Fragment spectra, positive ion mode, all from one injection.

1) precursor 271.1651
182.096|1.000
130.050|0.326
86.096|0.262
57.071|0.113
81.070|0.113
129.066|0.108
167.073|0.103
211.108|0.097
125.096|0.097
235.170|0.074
Low-mass fragments fit 130.050 C5H8NO3+, 129.066 C5H9N2O2+, 125.096 C8H13O+, 86.096 C5H12N+, 81.070 C6H9+, 57.071 C4H9+. Commonly read as 86.096 (leucine or isoleucine immonium), though other structures fit. Observed at 7.0 min.

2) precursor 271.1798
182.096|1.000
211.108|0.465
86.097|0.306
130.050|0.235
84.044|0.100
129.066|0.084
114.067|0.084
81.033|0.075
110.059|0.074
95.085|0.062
[M+H]+ of C17H22N2O; probably Doxylamine, CN(C)CCOC(C)(c1ccccc1)c1ccccn1 or a near isomer. Class: Benzene and substituted derivatives. Estimated probability 0.89. Observed at 6.8 min.
Candidates for C17H22N2O [M+H]+, with the chance of each: Doxylamine, CN(C)CCOC(C)(c1ccccc1)c1ccccn1 (42%); other (58%)
Peak assignments: 182.096 = C13H12N+ (loss of C4H11NO); 110.059 = C6H8NO+ (loss of C11H15N); 95.085 = C7H11+ (loss of C10H12N2O); 86.097 = C5H12N+ (loss of C12H11NO); 84.044 = C4H6NO+ (loss of C13H17N); 81.033 = C5H5O+ (loss of C12H18N2)

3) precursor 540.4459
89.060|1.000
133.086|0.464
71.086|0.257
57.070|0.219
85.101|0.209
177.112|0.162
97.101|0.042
[M+NH4]+ of C28H58O8; a weak lead is CCCCCCCCCCCCCCOCCOCCOCCOCCOCCOCCOCCO or something close to it. Class: Organooxygen compounds. Estimated probability 0.62. Observed at 7.7 min.
Candidates for C28H58O8 [M+NH4]+, with the chance of each: CCCCCCCCCCCCCCOCCOCCOCCOCCOCCOCCOCCO (62%); other (38%)
Peak assignments: 97.101 = C7H13+; 85.101 = C6H13+; 71.086 = C5H11+; 57.070 = C4H9+

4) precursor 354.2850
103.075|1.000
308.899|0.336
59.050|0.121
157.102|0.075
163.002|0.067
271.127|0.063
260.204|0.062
Ion C17H40NO6+, likely [M+NH4]+ of C17H36O6; structure open. Class: Organooxygen compounds. Estimated probability 0.81. Observed at 5.6 min.
Candidates for C17H36O6 [M+NH4]+, with the chance of each: CCCCCCOCCOCCOCCOCCOCCOC (15%); other (85%)
Peak assignments: 157.102 = C12H13+ (loss of C5H27NO6); 103.075 = C5H11O2+; 59.050 = C3H7O+

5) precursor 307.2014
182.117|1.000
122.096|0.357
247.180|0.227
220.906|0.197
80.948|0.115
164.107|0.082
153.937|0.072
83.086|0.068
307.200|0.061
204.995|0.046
Ion C17H27N2O3+, likely [M+H]+ of C17H26N2O3; structure open. Estimated probability 0.77. Observed at 7.9 min.
Peak assignments: 307.200 = C17H27N2O3+ precursor; 247.180 = C15H23N2O+ (loss of C2H4O2); 182.117 = C10H16NO2+ (loss of C7H11NO); 164.107 = C10H14NO+ (loss of C7H13NO2); 122.096 = C8H12N+ (loss of C9H15NO3); 83.086 = C6H11+

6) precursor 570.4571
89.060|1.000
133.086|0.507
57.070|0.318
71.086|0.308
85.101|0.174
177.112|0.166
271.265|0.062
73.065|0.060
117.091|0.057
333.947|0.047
[M+NH4]+ of C29H60O9; a weak lead is CCCCCCCCCCCCCOCCOCCOCCOCCOCCOCCOCCOCCO or something close to it. Class: Organooxygen compounds. Estimated probability 0.54. Observed at 7.3 min.
Candidates for C29H60O9 [M+NH4]+, with the chance of each: CCCCCCCCCCCCCOCCOCCOCCOCCOCCOCCOCCOCCO (54%); CC(C)CCCCCCCCCCOCCOCCOCCOCCOCCOCCOCCOCCO (5%); CCCCCCCCCCCC(C)OCCOCCOCCOCCOCCOCCOCCOCCO (4%); other (37%)
Peak assignments: 177.112 = C8H17O4+; 133.086 = C6H13O3+; 117.091 = C6H13O2+; 89.060 = C4H9O2+; 85.101 = C6H13+; 73.065 = C4H9O+; 71.086 = C5H11+; 57.070 = C4H9+

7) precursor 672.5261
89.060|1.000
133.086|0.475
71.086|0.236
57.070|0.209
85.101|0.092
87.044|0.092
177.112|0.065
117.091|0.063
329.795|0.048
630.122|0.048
[M+NH4]+ of C34H70O11; a weak lead is CCCCCCCCCCCCCCOCCOCCOCCOCCOCCOCCOCCOCCOCCOCCO or something close to it. Class: Organooxygen compounds. Estimated probability 0.59. Observed at 7.6 min.
Candidates for C34H70O11 [M+NH4]+, with the chance of each: CCCCCCCCCCCCCCOCCOCCOCCOCCOCCOCCOCCOCCOCCOCCO (59%); other (41%)
Peak assignments: 177.112 = C8H17O4+; 133.086 = C6H13O3+; 117.091 = C6H13O2+; 89.060 = C4H9O2+; 87.044 = C4H7O2+; 85.101 = C6H13+; 71.086 = C5H11+; 57.070 = C4H9+

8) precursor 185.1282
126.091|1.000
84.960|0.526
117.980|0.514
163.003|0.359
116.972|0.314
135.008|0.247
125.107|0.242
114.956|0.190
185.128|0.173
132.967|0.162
Ion C9H17N2O2+, likely [M+H]+ of C9H16N2O2; structure open. Much of the strong signal is not assigned to this ion. Observed at 6.8 min.

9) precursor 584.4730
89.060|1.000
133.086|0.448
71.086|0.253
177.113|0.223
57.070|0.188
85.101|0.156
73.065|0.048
[M+NH4]+ of C30H62O9; a weak lead is CCCCCCCCCCCCCCOCCOCCOCCOCCOCCOCCOCCOCCO or something close to it. Class: Organooxygen compounds. Estimated probability 0.61. Observed at 7.7 min.
Candidates for C30H62O9 [M+NH4]+, with the chance of each: CCCCCCCCCCCCCCOCCOCCOCCOCCOCCOCCOCCOCCO (61%); other (39%)
Peak assignments: 177.113 = C8H17O4+; 133.086 = C6H13O3+; 89.060 = C4H9O2+; 85.101 = C6H13+; 73.065 = C4H9O+; 71.086 = C5H11+; 57.070 = C4H9+

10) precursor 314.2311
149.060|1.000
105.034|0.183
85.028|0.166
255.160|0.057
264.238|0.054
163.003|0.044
Low-mass fragments fit 85.028 C4H5O2+. Candidate ion formulas, none certain: C17H32NO4+ 0.44. Observed at 5.7 min.

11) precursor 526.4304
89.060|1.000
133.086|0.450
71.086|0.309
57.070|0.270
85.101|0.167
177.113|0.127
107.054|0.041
[M+NH4]+ of C27H56O8; a weak lead is CCCCCCCCCCCCCOCCOCCOCCOCCOCCOCCOCCO or something close to it. Class: Organooxygen compounds. Estimated probability 0.70. Observed at 7.3 min.
Candidates for C27H56O8 [M+NH4]+, with the chance of each: CCCCCCCCCCCCCOCCOCCOCCOCCOCCOCCOCCO (70%); CC(C)CCCCCCCCCCOCCOCCOCCOCCOCCOCCOCCO (4%); other (26%)
Peak assignments: 85.101 = C6H13+; 71.086 = C5H11+; 57.070 = C4H9+

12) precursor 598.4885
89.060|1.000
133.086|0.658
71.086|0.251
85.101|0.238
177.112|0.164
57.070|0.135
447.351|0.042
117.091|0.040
[M+NH4]+ of C31H64O9; a weak lead is CCCCCCCCCCCCCCCOCCOCCOCCOCCOCCOCCOCCOCCO or something close to it. Class: Organooxygen compounds. Estimated probability 0.63. Observed at 8.0 min.
Candidates for C31H64O9 [M+NH4]+, with the chance of each: CCCCCCCCCCCCCCCOCCOCCOCCOCCOCCOCCOCCOCCO (63%); other (37%)
Peak assignments: 117.091 = C6H13O2+; 85.101 = C6H13+; 71.086 = C5H11+; 57.070 = C4H9+

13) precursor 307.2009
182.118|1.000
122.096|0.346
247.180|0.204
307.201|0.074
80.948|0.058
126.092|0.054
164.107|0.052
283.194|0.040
Tentative composition C17H27N2O3+. Estimated probability 0.51. Observed at 6.4 min.
Peak assignments: 307.201 = C17H27N2O3+ precursor; 247.180 = C15H23N2O+ (loss of C2H4O2); 182.118 = C10H16NO2+ (loss of C7H11NO); 164.107 = C10H14NO+ (loss of C7H13NO2); 126.092 = C7H12NO+ (loss of C10H15NO2); 122.096 = C8H12N+ (loss of C9H15NO3)

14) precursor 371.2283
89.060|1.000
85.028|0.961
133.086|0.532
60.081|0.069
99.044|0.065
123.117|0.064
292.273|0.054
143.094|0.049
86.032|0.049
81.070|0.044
Candidate ion formulas, none certain: C17H31N4O5+ 0.56; C16H35O9+ 0.13. The first would be C17H30N4O5 as [M+H]+. Under C17H31N4O5+: fragment formulas: 123.117 C9H15+, 99.044 C5H7O2+, 85.028 C4H5O2+, 81.070 C6H9+, 60.081 C3H10N+. Observed at 5.8 min.

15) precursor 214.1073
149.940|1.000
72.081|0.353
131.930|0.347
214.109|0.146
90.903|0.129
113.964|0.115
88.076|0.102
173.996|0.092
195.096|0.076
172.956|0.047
Tentative composition C10H16NO4+. This spectrum alone may not be enough to confirm it. Much of the strong signal is not assigned to this ion. Observed at 6.8 min.

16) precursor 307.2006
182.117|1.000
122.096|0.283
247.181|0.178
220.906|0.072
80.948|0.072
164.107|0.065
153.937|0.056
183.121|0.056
Tentative composition C17H27N2O3+. Estimated probability 0.51. Observed at 7.4 min.
Peak assignments: 247.181 = C15H23N2O+ (loss of C2H4O2); 182.117 = C10H16NO2+ (loss of C7H11NO); 164.107 = C10H14NO+ (loss of C7H13NO2); 122.096 = C8H12N+ (loss of C9H15NO3)

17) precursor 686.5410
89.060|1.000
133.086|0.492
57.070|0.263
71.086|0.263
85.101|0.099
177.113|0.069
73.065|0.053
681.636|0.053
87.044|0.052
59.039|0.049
[M+NH4]+ of C35H72O11; a weak lead is CCCCCCCCCCCCCCCOCCOCCOCCOCCOCCOCCOCCOCCOCCOCCO or something close to it. Class: Organooxygen compounds. Estimated probability 0.52. Observed at 8.0 min.
Candidates for C35H72O11 [M+NH4]+, with the chance of each: CCCCCCCCCCCCCCCOCCOCCOCCOCCOCCOCCOCCOCCOCCOCCO (40%); other (60%)
Peak assignments: 177.113 = C8H17O4+; 133.086 = C6H13O3+; 89.060 = C4H9O2+; 87.044 = C4H7O2+; 85.101 = C6H13+; 73.065 = C4H9O+; 71.086 = C5H11+; 57.070 = C4H9+

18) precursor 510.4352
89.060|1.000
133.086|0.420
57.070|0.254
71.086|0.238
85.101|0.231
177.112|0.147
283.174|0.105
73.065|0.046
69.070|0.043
[M+NH4]+ of C27H56O7; a weak lead is CCCCCCCCCCCCCCCOCCOCCOCCOCCOCCOCCO or something close to it. Class: Organooxygen compounds. Estimated probability 0.65. Observed at 8.1 min.
Candidates for C27H56O7 [M+NH4]+, with the chance of each: CCCCCCCCCCCCCCCOCCOCCOCCOCCOCCOCCO (65%); other (35%)
Peak assignments: 283.174 = C12H27O7+; 85.101 = C6H13+; 73.065 = C4H9O+; 71.086 = C5H11+; 69.070 = C5H9+; 57.070 = C4H9+

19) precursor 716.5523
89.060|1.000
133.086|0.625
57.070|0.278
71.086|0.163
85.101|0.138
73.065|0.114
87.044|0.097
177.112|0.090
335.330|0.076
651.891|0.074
[M+NH4]+ of C36H74O12; a weak lead is CCCCCCCCCCCCCCOCCOCCOCCOCCOCCOCCOCCOCCOCCOCCOCCO or something close to it. Class: Organooxygen compounds. Estimated probability 0.56. Observed at 7.6 min.
Candidates for C36H74O12 [M+NH4]+, with the chance of each: CCCCCCCCCCCCCCOCCOCCOCCOCCOCCOCCOCCOCCOCCOCCOCCO (56%); other (44%)
Peak assignments: 335.330 = C23H43O+; 177.112 = C8H17O4+; 133.086 = C6H13O3+; 89.060 = C4H9O2+; 87.044 = C4H7O2+; 85.101 = C6H13+; 73.065 = C4H9O+; 71.086 = C5H11+; 57.070 = C4H9+

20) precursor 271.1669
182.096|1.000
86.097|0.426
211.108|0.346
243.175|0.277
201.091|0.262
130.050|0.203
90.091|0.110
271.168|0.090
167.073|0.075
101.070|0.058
Low-mass fragments fit 130.050 C5H8NO3+, 90.091 C4H12NO+, 86.097 C5H12N+. Commonly read as 86.097 (leucine or isoleucine immonium), though other structures fit. Observed at 5.9 min.

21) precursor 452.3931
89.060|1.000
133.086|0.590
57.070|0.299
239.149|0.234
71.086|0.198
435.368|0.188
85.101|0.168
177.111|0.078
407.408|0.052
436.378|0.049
[M+NH4]+ of C24H50O6; a weak lead is CCCCCCCCCCCCCCOCCOCCOCCOCCOCCO or something close to it. Class: Organooxygen compounds. Estimated probability 0.54. Observed at 7.7 min.
Candidates for C24H50O6 [M+NH4]+, with the chance of each: CCCCCCCCCCCCCCOCCOCCOCCOCCOCCO (54%); other (46%)
Peak assignments: 435.368 = C24H51O6+ (loss of NH3); 239.149 = C10H23O6+; 85.101 = C6H13+; 71.086 = C5H11+; 57.070 = C4H9+

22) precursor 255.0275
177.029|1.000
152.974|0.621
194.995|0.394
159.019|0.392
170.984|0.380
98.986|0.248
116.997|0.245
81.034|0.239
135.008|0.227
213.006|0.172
Low-mass fragments fit 81.034 C5H5O+. Candidate ion formulas, none certain: C9H8ClN4O3+ 0.20. Observed at 6.8 min.

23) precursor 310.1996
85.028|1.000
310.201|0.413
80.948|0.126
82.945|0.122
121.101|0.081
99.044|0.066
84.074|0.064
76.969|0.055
Tentative composition C17H28NO4+. A better scan would help confirm this. Estimated probability 0.61. Observed at 5.8 min.
Peak assignments: 310.201 = C17H28NO4+ precursor; 121.101 = C9H13+ (loss of C8H15NO4); 99.044 = C5H7O2+; 85.028 = C4H5O2+

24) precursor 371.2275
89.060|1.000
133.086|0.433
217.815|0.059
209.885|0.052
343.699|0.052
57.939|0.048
Tentative composition C16H35O9+. Estimated probability 0.76. Observed at 6.3 min.
Peak assignments: 133.086 = C6H13O3+; 89.060 = C4H9O2+

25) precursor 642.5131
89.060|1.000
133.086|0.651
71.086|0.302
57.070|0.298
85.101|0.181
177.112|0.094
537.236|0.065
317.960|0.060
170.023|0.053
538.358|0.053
[M+NH4]+ of C33H68O10; a weak lead is CCCCCCCCCCCCCCCOCCOCCOCCOCCOCCOCCOCCOCCOCCO or something close to it. Class: Organooxygen compounds. Estimated probability 0.58. Observed at 8.0 min.
Candidates for C33H68O10 [M+NH4]+, with the chance of each: CCCCCCCCCCCCCCCOCCOCCOCCOCCOCCOCCOCCOCCOCCO (58%); other (42%)
Peak assignments: 177.112 = C8H17O4+; 133.086 = C6H13O3+; 89.060 = C4H9O2+; 85.101 = C6H13+; 71.086 = C5H11+; 57.070 = C4H9+

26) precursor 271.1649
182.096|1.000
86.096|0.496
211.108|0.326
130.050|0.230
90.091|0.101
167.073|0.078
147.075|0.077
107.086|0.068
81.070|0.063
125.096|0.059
Candidate ion formulas, none certain: C13H23N2O4+ 0.89. The first would be C13H22N2O4 as [M+H]+. Under C13H23N2O4+: fragment formulas: 211.108 C10H15N2O3+, 182.096 C13H12N+, 130.050 C5H8NO3+, 125.096 C8H13O+, 107.086 C8H11+, 90.091 C4H12NO+, 86.096 C5H12N+, 81.070 C6H9+. Observed at 6.4 min.

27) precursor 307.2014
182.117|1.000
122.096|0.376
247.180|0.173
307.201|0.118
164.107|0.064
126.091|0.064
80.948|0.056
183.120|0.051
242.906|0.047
Tentative composition C17H27N2O3+. Estimated probability 0.51. Observed at 5.9 min.
Peak assignments: 307.201 = C17H27N2O3+ precursor; 247.180 = C15H23N2O+ (loss of C2H4O2); 182.117 = C10H16NO2+ (loss of C7H11NO); 164.107 = C10H14NO+ (loss of C7H13NO2); 126.091 = C7H12NO+ (loss of C10H15NO2); 122.096 = C8H12N+ (loss of C9H15NO3)

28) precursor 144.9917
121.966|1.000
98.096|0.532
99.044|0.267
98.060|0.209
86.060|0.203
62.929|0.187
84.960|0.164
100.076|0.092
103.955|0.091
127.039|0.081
No annotation. Observed at 6.2 min.

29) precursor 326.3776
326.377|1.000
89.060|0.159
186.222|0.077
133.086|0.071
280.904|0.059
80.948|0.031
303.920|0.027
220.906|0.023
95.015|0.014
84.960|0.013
The ion is C22H48N+. Observed at 6.9 min.

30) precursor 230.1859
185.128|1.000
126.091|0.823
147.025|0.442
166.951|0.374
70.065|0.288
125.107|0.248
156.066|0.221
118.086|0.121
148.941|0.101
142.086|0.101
Tentative composition C11H24N3O2+. Estimated probability 0.57. Observed at 5.7 min.
Peak assignments: 185.128 = C9H17N2O2+ (loss of C2H7N); 142.086 = C7H12NO2+ (loss of C4H12N2); 126.091 = C7H12NO+ (loss of C4H12N2O); 125.107 = C7H13N2+ (loss of C4H11NO2); 118.086 = C5H12NO2+ (loss of C6H12N2); 70.065 = C4H8N+ (loss of C7H16N2O2)

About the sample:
Organism or sample type: Homo sapiens
Mass spectrometer: Q Exactive
Study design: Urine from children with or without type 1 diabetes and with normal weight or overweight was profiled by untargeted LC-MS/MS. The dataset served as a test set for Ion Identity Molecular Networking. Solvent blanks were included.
Clinical group: no diabetes, overweight
Material: urine
Method: C18 RP-UHPLC, positive mode, Q Exactive
Title: IIN - Seed Urine Data
Repository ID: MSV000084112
